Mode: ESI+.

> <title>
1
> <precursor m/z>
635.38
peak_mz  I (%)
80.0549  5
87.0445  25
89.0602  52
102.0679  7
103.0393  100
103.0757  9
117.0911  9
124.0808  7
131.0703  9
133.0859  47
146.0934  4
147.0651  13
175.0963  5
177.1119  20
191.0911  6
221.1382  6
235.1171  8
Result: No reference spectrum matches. No confident formula. Low-mass fragments fit 103.0393 C4H7O3+, 89.0602 C4H9O2+, 87.0445 C4H7O2+. Elutes at 265 s.

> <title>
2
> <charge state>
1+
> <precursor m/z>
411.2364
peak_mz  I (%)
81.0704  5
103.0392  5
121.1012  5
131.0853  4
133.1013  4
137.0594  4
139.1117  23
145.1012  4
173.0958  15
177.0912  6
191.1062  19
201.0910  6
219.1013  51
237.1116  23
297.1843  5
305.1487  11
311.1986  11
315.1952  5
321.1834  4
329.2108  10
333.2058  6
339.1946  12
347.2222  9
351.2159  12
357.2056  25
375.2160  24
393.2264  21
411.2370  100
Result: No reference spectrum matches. No confident formula. Low-mass fragments fit 145.1012 C11H13+, 133.1013 C10H13+, 131.0853 C10H11+, 121.1012 C9H13+, 103.0392 C4H7O3+, 81.0704 C6H9+. Elutes at 265 s.

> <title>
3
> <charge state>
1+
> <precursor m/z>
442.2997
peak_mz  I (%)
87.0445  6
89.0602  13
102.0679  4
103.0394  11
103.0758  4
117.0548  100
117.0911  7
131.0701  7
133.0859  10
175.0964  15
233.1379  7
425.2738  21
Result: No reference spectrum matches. No confident formula. Low-mass fragments fit 117.0548 C5H9O3+, 103.0394 C4H7O3+, 89.0602 C4H9O2+, 87.0445 C4H7O2+. Elutes at 265 s.

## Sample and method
Organism: Homo sapiens
Instrument: Q Exactive
This injection: material: feces; method: Q Exactive
Data set: AMG SeedGrant
Tags: fecal, American gut, uk gut
Repository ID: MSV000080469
